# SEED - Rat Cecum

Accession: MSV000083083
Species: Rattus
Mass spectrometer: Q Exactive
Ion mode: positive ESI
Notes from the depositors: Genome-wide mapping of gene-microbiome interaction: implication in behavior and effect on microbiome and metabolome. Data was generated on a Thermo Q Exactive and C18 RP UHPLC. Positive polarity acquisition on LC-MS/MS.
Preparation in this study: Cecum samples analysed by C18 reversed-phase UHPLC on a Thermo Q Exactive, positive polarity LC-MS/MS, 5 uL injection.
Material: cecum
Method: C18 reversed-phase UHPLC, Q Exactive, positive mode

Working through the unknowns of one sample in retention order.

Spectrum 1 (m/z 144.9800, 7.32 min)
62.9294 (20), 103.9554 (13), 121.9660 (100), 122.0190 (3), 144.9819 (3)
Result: Reads as inorganic or metal-containing ion. A better scan would help confirm this. Confidence 0.78.

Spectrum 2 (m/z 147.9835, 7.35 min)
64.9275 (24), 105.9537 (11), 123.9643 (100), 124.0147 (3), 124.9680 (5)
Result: Reads as inorganic or metal-containing ion. Confidence 0.80.

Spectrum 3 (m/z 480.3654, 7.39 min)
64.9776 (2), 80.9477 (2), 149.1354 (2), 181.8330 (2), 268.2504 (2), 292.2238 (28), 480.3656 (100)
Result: Tentative composition C26H51NNaO5+. Confidence 0.72.
Peak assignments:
- m/z 292.2238 C16H31NNaO2+
- m/z 480.3656 precursor

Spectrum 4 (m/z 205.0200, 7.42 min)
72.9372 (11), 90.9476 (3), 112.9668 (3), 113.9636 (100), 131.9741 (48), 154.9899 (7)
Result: Reads as inorganic or metal-containing ion. Confidence 0.80.

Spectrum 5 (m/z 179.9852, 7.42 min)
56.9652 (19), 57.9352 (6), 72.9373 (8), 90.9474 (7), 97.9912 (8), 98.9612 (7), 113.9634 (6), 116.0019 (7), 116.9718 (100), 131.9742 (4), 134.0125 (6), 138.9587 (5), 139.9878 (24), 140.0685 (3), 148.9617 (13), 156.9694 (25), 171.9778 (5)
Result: Probably not a sample metabolite as such: iron adduct ion, FeC5H6N3O+. Confidence 0.97.

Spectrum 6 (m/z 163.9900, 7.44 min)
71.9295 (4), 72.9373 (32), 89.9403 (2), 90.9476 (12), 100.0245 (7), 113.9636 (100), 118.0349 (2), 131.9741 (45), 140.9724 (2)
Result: Reads as inorganic or metal-containing ion. Confidence 0.80.

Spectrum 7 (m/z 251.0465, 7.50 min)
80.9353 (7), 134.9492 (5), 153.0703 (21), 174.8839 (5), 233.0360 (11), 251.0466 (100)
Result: C12H12O4P+; most likely C12H11O4P as [M+H]+. No structure assigned. Confidence 0.77.
Candidates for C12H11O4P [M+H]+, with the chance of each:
- (4-phenylphenyl) dihydrogen phosphate, O=P(O)(O)Oc1ccc(-c2ccccc2)cc1 33%
- (3-phenylphenyl) dihydrogen phosphate, O=P(O)(O)Oc1cccc(-c2ccccc2)c1 4%
- (4-hydroxy-2-phenylphenyl)phosphonic acid, O=P(O)(O)c1ccc(O)cc1-c1ccccc1 4%
- (2-phenylphenyl) dihydrogen phosphate, O=P(O)(O)Oc1ccccc1-c1ccccc1 3%
- other 56%
Peak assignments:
- m/z 153.0703 C12H9+ (H3PO4 lost)
- m/z 233.0360 C12H10O3P+ (H2O lost)
- m/z 251.0466 precursor

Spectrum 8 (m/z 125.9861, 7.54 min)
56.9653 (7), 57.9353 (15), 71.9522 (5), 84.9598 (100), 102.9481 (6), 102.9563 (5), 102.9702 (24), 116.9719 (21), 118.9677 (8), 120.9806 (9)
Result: Reads as inorganic or metal-containing ion. Confidence 0.80.

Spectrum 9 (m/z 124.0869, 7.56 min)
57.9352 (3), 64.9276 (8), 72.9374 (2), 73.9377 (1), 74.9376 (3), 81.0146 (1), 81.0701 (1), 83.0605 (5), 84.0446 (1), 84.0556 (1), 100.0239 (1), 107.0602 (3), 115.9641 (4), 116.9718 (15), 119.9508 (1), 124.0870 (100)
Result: The ion is C6H10N3+.

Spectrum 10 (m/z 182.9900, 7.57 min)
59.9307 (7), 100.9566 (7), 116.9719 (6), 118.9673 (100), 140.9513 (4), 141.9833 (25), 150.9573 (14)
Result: Reads as inorganic or metal-containing ion. Confidence 0.80.

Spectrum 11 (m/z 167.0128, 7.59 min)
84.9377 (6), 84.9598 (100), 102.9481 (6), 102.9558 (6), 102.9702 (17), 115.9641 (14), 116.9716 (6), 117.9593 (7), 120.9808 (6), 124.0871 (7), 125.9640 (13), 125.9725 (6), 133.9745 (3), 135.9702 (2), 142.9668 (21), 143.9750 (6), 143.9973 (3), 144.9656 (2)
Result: Reads as inorganic or metal-containing ion. Confidence 0.80.

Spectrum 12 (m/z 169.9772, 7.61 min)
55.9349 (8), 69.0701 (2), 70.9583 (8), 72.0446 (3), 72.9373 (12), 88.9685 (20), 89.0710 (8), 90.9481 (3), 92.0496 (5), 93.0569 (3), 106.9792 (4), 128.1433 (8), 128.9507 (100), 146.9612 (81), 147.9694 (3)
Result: Reads as inorganic or metal-containing ion. Confidence 0.80.

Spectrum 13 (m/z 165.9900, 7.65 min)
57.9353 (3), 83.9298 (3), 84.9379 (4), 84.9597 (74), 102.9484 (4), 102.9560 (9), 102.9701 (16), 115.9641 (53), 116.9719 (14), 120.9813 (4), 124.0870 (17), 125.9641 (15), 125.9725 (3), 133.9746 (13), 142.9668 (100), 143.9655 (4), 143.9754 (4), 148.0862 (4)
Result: Reads as inorganic or metal-containing ion. Confidence 0.80.

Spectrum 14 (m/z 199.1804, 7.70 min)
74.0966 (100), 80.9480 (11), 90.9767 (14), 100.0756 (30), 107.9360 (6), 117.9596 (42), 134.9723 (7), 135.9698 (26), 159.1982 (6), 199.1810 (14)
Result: C11H23N2O+; most likely C11H22N2O as [M+H]+. No structure assigned. Likely class: Organic carbonic acids and derivatives. A better scan would help confirm this. Confidence 0.89.
Candidates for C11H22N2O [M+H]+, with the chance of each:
- 3-cyclohexyl-1,1-diethylurea, CCN(CC)C(=O)NC1CCCCC1 31%
- other 69%
Peak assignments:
- m/z 74.0966 C4H12N+
- m/z 100.0756 C5H10NO+ (C6H13N lost)
- m/z 199.1810 precursor

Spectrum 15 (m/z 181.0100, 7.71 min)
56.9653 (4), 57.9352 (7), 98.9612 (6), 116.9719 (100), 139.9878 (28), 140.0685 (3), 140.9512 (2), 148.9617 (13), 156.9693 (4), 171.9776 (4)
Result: Reads as inorganic or metal-containing ion. Confidence 0.80.

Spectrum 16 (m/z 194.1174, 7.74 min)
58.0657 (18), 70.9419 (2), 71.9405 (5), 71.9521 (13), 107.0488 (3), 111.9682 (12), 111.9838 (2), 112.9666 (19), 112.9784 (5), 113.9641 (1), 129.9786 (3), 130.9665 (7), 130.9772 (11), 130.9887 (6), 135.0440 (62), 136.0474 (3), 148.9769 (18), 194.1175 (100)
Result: C11H16NO2+; most likely C11H16NO2 as [M]+. No structure assigned.

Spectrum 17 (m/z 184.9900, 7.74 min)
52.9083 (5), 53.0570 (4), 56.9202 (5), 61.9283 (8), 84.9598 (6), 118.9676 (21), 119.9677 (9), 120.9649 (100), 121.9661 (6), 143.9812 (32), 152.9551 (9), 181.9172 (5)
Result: Reads as inorganic or metal-containing ion. Confidence 0.80.

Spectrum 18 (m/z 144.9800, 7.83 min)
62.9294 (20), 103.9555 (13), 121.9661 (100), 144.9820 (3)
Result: Reads as inorganic or metal-containing ion. A better scan would help confirm this. Confidence 0.78.

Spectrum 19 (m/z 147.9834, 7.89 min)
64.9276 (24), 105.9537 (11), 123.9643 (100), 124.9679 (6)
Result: Reads as inorganic or metal-containing ion. Confidence 0.80.

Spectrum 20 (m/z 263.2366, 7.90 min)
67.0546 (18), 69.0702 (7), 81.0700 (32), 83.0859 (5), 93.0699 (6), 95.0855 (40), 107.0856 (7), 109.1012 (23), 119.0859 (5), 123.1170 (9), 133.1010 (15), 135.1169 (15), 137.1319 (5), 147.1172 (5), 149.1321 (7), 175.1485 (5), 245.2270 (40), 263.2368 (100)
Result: The ion is C18H31O+. Likely class: Fatty Acyls. Confidence 1.00.
Peak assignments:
- m/z 67.0546 C5H7+
- m/z 69.0702 C5H9+
- m/z 81.0700 C6H9+
- m/z 83.0859 C6H11+
- m/z 93.0699 C7H9+
- m/z 95.0855 C7H11+
- m/z 107.0856 C8H11+
- m/z 109.1012 C8H13+
- m/z 119.0859 C9H11+
- m/z 123.1170 C9H15+
- m/z 133.1010 C10H13+
- m/z 135.1169 C10H15+
- m/z 137.1319 C10H17+
- m/z 147.1172 C11H15+
- m/z 149.1321 C11H17+
- m/z 175.1485 C13H19+ (C5H12O lost)
- m/z 245.2270 C18H29+ (H2O lost)
- m/z 263.2368 precursor

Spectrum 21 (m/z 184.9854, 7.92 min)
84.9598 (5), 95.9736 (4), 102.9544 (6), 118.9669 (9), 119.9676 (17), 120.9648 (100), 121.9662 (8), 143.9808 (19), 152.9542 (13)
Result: Reads as inorganic or metal-containing ion. Confidence 0.80.

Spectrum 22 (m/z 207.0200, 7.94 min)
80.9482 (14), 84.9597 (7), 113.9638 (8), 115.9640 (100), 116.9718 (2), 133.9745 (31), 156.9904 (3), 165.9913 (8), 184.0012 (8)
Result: Reads as inorganic or metal-containing ion. A better scan would help confirm this. Confidence 0.78.

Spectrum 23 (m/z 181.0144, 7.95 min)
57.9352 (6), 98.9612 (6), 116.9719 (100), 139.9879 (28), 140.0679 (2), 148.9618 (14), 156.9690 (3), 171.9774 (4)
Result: Reads as inorganic or metal-containing ion. Confidence 0.80.

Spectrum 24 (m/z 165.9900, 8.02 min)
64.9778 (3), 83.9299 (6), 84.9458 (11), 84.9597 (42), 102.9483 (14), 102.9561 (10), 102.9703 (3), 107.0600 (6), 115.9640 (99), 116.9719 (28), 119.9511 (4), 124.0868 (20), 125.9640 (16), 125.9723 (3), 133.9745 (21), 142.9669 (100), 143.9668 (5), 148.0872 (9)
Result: Reads as inorganic or metal-containing ion. Confidence 0.80.

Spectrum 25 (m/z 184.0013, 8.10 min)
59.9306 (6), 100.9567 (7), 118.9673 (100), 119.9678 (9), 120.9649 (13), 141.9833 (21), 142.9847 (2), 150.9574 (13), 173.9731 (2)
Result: Reads as inorganic or metal-containing ion. Confidence 0.80.
